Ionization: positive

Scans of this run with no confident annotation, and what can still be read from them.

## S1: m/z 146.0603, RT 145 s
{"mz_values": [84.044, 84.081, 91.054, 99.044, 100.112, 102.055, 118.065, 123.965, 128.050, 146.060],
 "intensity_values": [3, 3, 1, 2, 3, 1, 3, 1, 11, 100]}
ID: Composition C9H8NO+; not identified further.

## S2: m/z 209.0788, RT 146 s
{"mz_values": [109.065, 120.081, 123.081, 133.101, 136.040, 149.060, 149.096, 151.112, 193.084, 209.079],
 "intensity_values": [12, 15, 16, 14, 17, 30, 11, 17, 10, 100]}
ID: Low-mass fragments fit 123.081 C8H11O+, 109.065 C7H9O+.

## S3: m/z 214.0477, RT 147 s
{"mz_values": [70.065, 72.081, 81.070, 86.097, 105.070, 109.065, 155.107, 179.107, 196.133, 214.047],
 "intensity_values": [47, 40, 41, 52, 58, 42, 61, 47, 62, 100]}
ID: Composition C10H9NNaO3+; not identified further. This ion alone may not settle the call. Much of the strong signal is not assigned to this ion.
